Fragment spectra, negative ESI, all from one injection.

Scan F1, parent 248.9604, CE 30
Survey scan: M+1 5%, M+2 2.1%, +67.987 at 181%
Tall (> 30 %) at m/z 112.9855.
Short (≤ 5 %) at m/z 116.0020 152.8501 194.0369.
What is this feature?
Reads as inorganic or metal-containing ion. (p = 0.65). Eluted at 8.9 min.

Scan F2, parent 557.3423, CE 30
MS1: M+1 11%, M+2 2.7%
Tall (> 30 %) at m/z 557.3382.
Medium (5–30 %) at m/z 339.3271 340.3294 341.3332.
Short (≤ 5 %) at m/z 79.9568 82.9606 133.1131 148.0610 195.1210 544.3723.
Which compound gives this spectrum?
Best ion formula, uncertain: C30H51O7S-. The selected precursor is its M+2 isotope peak. (p = 0.67). Eluted at 8.9 min.

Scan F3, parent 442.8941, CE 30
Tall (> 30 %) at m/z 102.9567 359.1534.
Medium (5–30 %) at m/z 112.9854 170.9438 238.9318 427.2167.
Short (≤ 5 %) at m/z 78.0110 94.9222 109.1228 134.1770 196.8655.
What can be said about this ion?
Reads as inorganic or metal-containing ion. (p = 0.80) The spectrum may be mixed. Eluted at 8.9 min.

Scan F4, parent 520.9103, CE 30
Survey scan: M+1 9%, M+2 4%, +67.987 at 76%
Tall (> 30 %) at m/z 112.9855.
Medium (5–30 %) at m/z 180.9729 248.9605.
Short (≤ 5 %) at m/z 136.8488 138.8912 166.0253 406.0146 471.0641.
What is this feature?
Reads as inorganic or metal-containing ion. (p = 0.80). Eluted at 9.0 min.

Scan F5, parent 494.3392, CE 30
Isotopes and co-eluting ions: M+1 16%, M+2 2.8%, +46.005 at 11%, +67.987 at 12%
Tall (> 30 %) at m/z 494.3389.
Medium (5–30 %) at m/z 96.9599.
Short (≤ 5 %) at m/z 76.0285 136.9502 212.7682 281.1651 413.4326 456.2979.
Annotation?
Likely beta-Sitosteryl sulfate, CCC(CCC(C)C1CCC2C3CC=C4CC(OS(=O)(=O)O)CCC4(C)C3CCC12C)C(C)C or a close isomer (C29H50O4S, [M-H]-). The selected precursor is its M+1 isotope peak. (p = 0.76). Eluted at 9.0 min.

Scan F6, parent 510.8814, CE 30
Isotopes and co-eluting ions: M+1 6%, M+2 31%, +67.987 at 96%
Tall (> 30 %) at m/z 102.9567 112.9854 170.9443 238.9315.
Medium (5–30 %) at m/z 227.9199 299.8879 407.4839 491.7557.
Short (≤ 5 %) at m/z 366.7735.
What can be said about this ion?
Reads as inorganic or metal-containing ion. (p = 0.80). Eluted at 9.0 min.

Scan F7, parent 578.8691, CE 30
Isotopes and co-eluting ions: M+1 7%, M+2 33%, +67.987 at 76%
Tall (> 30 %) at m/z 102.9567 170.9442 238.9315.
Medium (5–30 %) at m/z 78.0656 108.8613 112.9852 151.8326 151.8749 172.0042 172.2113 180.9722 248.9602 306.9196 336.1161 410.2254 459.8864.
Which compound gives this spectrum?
Reads as inorganic or metal-containing ion. (p = 0.80). Eluted at 9.0 min.

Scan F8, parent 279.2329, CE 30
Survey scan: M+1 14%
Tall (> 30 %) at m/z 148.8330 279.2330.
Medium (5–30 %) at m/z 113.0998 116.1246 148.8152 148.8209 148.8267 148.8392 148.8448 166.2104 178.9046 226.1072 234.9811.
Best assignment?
The ion is C18H31O2-. May be an in-source fragment. Much of the strong signal is not assigned to this ion. Eluted at 9.0 min.

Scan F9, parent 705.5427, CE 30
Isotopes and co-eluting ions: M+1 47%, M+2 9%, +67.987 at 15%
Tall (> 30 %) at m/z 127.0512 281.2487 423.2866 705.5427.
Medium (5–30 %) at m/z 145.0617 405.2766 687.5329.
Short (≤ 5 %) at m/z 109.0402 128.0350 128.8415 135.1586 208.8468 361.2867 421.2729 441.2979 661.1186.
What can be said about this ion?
Best ion formula, uncertain: C41H73N2O7-. Class: Carboxylic acids and derivatives. (p = 0.84). Eluted at 9.0 min.
Peak assignments: 705.5427: C41H73N2O7- precursor | 687.5329: C41H71N2O6- (H2O lost) | 441.2979: C23H41N2O6- | 423.2866: C23H39N2O5- | 405.2766: C23H37N2O4- | 361.2867: C22H37N2O2- | 281.2487: C18H33O2- | 145.0617: C5H9N2O3- | 128.0350: C5H6NO3- | 127.0512: C5H7N2O2- | 109.0402: C5H5N2O-

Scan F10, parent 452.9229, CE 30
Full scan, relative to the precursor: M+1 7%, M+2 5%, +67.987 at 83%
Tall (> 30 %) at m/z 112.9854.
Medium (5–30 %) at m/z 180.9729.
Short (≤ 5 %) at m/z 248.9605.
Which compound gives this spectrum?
Probably not a sample metabolite as such: salt cluster ion, C7H7O14Na6-. (p = 0.96). Eluted at 9.0 min.

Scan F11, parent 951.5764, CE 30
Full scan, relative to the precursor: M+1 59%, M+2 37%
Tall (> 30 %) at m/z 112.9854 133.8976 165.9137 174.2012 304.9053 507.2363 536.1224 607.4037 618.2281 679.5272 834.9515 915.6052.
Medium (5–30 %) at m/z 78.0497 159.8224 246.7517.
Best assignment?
Best ion formula, uncertain: C56H84ClO10-. This scan alone may not settle the call. Much of the strong signal is not assigned to this ion. Eluted at 9.0 min.

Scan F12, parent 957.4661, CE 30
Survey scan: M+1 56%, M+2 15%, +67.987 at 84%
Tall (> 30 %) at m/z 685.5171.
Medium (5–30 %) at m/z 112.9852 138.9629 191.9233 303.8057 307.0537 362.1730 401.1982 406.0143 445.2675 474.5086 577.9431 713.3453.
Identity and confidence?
Tentatively CCC=CC=CC=CCCCCCCCCCC(=O)OCC(O)COP(=O)(O)OCC(O)COP(=O)(O)OCC(O)COC(=O)CCCCCCCCC=CC=CCCCCC or a related isomer (C45H80O15P2, [M+Cl]-). Class: Glycerophospholipids. Another ion of the same compound would help confirm this. (p = 0.51). Eluted at 9.0 min.
Peak assignments: 401.1982: C23H29O6-

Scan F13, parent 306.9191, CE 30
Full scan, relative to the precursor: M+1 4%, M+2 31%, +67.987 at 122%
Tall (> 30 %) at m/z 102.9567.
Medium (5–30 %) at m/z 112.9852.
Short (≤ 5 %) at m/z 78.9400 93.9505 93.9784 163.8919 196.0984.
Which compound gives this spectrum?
Reads as inorganic or metal-containing ion. (p = 0.65). Eluted at 9.0 min.

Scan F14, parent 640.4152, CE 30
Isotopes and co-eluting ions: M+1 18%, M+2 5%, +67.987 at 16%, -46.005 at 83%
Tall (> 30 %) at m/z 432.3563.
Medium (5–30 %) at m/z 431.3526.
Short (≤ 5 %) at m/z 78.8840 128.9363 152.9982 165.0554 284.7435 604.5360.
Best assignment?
The ion is C35H59O10-. The selected precursor is its M+1 isotope peak. Eluted at 9.0 min.

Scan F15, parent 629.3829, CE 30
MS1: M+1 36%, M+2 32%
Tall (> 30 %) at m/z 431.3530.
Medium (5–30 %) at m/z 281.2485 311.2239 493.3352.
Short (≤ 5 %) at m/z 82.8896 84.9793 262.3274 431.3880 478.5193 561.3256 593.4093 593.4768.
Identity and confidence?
Best ion formula, uncertain: C34H58ClO8-. (p = 0.70). Eluted at 9.0 min.
Peak assignments: 431.3530: C28H47O3- | 311.2239: C18H31O4- | 281.2485: C18H33O2-

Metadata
Organism or sample type: Helicoverpa armigera
MS platform: Thermo Fusion Tribrid Orbitrap
Medium: artificial diet
Treatment: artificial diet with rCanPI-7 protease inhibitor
Material: whole larvae
Time: mid response (12-24 h)
Method: negative mode
Run details: sample source: Mid
Data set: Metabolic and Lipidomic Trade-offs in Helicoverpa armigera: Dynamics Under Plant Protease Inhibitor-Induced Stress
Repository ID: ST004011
